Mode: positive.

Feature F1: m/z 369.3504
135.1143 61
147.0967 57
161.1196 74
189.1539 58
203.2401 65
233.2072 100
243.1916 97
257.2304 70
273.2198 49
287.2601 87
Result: Ion formula C27H45+; adduct and structure open. A better scan would help confirm this. Much of the strong signal is not assigned to this ion. Observed at 28.0 min.

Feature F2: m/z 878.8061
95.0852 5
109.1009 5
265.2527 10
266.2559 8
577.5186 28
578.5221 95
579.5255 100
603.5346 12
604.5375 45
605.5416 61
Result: Ion formula C55H106NO6+; adduct and structure open. What was isolated is the M+2 isotope of that ion. Observed at 28.1 min.

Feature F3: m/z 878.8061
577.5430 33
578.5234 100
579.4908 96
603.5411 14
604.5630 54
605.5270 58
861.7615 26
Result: Ion formula C55H106NO6+; adduct and structure open. What was isolated is the M+2 isotope of that ion. Observed at 28.1 min.

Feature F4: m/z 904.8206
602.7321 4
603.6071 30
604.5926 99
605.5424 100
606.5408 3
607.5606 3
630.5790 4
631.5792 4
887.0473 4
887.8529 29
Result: Tentative composition C57H108NO6+. What was isolated is the M+2 isotope of that ion. Observed at 28.1 min.

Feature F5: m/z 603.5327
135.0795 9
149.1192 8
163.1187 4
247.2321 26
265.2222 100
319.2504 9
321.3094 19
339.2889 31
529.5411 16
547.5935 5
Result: Tentative composition C39H71O4+. Much of the strong signal is not assigned to this ion. Observed at 28.1 min.

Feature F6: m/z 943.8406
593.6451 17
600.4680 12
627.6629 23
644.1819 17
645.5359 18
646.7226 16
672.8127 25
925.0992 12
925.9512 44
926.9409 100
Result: Tentative composition C59H111N2O6+. Another ion of the same compound would help confirm this. Observed at 28.1 min.

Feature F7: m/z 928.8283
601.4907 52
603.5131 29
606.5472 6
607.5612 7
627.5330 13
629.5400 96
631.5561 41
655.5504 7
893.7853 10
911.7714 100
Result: Ion formula C59H110NO6+; adduct and structure open. A better scan would help confirm this. Much of the strong signal is not assigned to this ion. Observed at 28.2 min.

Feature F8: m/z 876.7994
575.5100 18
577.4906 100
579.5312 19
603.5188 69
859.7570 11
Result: Tentative composition C55H106NO6+. Observed at 28.2 min.

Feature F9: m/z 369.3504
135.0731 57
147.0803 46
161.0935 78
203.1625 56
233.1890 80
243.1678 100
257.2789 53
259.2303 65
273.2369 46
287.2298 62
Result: Ion formula C27H45+; adduct and structure open. A better scan would help confirm this. Much of the strong signal is not assigned to this ion. Observed at 28.2 min.

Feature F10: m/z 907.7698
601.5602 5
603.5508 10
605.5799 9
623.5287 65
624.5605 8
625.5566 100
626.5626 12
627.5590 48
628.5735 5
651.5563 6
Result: Ion formula C57H104NaO6+; adduct and structure open. A better scan would help confirm this. Observed at 28.2 min.

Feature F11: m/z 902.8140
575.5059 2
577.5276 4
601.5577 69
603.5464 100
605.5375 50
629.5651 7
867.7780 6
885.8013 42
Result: Ion formula C57H108NO6+; adduct and structure open. A better scan would help confirm this. Observed at 28.2 min.

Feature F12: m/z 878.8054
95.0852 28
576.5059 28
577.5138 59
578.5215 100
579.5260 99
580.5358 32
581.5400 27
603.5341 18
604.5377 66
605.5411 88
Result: Tentative composition C55H106NO6+. What was isolated is the M+2 isotope of that ion. Observed at 28.2 min.

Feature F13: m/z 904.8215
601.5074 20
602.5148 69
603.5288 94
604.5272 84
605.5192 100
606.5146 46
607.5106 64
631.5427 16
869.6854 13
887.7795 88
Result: Tentative composition C57H108NO6+. What was isolated is the M+2 isotope of that ion. Observed at 28.3 min.

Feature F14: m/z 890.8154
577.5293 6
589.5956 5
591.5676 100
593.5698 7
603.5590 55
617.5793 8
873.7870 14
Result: Tentative composition C56H108NO6+. A better scan would help confirm this. Observed at 28.3 min.

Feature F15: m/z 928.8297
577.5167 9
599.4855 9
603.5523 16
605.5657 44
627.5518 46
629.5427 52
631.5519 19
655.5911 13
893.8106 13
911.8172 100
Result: Ion formula C59H110NO6+; adduct and structure open. Observed at 28.3 min.

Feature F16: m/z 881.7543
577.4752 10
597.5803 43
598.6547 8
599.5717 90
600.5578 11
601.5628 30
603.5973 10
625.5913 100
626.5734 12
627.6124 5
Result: Ion C55H102NaO6+, likely [M+Na]+ of C55H102O6; structure open. Likely class: Glycerolipids. A better scan would help confirm this. Confidence 0.90. Observed at 28.3 min.
Annotated peaks: 599.5717: C39H76NaO2+ | 597.5803: C38H77O4+

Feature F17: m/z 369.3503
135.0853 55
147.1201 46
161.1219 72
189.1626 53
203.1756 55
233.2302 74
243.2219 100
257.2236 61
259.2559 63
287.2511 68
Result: Tentative composition C27H45+. A better scan would help confirm this. Much of the strong signal is not assigned to this ion. Observed at 28.4 min.

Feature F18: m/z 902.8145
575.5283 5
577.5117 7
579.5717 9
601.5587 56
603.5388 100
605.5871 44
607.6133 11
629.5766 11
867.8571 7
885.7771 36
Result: Ion formula C57H108NO6+; adduct and structure open. Observed at 28.4 min.

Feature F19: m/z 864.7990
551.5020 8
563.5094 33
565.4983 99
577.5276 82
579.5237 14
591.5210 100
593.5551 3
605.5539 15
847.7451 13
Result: Ion formula C54H106NO6+; adduct and structure open. Observed at 28.4 min.

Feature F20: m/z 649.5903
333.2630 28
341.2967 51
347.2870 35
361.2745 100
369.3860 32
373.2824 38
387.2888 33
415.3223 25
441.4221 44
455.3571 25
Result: Tentative composition C45H77O2+. A better scan would help confirm this. Much of the strong signal is not assigned to this ion. Observed at 28.5 min.

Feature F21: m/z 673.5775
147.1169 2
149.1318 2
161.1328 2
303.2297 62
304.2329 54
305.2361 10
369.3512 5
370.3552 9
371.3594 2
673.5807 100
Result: Tentative composition C45H76NaO2+. What was isolated is the M+2 isotope of that ion. Observed at 28.5 min.

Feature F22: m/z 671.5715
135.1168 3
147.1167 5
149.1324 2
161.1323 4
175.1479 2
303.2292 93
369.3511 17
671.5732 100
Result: A weak lead: CE 18:2, C45H76O2, [M+Na]+. Confidence 0.58. Observed at 28.6 min.
Annotated peaks: 671.5732: C45H76NaO2+ precursor | 369.3511: C27H45+ | 303.2292: C18H32NaO2+ | 161.1323: C12H17+ | 147.1167: C11H15+

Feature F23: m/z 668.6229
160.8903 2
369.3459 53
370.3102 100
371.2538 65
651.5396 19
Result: Tentative composition C45H80NO2+. What was isolated is the M+2 isotope of that ion. Observed at 28.6 min.

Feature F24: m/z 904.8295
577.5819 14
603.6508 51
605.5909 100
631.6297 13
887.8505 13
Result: Tentative composition C57H110NO6+. Observed at 28.6 min.

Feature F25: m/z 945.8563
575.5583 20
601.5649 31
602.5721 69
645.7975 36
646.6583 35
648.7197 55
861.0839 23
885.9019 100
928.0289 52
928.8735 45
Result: Tentative composition C59H113N2O6+. Another ion of the same compound would help confirm this. Observed at 28.6 min.

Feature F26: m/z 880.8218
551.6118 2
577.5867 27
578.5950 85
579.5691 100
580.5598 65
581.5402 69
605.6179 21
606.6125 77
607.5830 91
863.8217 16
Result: Tentative composition C55H108NO6+. What was isolated is the M+2 isotope of that ion. Observed at 28.6 min.

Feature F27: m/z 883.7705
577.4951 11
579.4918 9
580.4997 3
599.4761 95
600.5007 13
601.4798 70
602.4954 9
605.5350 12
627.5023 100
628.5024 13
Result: Ion formula C55H104NaO6+; adduct and structure open. A better scan would help confirm this. Observed at 28.7 min.

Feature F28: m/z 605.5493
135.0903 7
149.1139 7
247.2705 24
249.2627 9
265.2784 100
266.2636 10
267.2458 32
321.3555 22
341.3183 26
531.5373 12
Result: Ion formula C39H73O4+; adduct and structure open. A better scan would help confirm this. Observed at 28.7 min.

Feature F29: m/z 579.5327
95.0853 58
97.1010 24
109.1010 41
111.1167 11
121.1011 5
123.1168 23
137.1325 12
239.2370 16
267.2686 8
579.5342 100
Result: Tentative composition C37H71O4+. Observed at 28.7 min.
Annotated peaks: 579.5342: C37H71O4+ precursor | 267.2686: C18H35O+ | 239.2370: C16H31O+ | 137.1325: C10H17+ | 123.1168: C9H15+ | 121.1011: C9H13+ | 111.1167: C8H15+ | 109.1010: C8H13+ | 97.1010: C7H13+ | 95.0853: C7H11+

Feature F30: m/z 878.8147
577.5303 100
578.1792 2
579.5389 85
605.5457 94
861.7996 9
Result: Ion formula C55H108NO6+; adduct and structure open. A better scan would help confirm this. Observed at 28.7 min.

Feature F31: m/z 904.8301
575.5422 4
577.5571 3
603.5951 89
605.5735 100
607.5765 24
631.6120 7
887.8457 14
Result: Ion formula C57H110NO6+; adduct and structure open. Likely class: Glycerolipids. A better scan would help confirm this. Confidence 0.97. Observed at 28.7 min.

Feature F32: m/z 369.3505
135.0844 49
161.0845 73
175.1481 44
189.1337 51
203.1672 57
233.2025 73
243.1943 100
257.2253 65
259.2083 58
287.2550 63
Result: Tentative composition C27H45+. A better scan would help confirm this. Much of the strong signal is not assigned to this ion. Observed at 28.7 min.

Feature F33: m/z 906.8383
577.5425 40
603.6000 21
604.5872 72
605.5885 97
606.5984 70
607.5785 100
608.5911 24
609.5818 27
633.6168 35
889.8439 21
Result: Tentative composition C57H110NO6+. What was isolated is the M+2 isotope of that ion. Observed at 28.8 min.

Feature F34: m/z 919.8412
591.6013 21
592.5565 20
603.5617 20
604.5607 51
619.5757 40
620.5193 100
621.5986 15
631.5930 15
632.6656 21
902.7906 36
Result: Tentative composition C57H111N2O6+. Another ion of the same compound would help confirm this. Observed at 28.8 min.

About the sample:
Source: Homo sapiens
MS platform: LTQ Velos ETD
Method: LC-MS/MS lipidomics positive mode
Material: blood plasma
Clinical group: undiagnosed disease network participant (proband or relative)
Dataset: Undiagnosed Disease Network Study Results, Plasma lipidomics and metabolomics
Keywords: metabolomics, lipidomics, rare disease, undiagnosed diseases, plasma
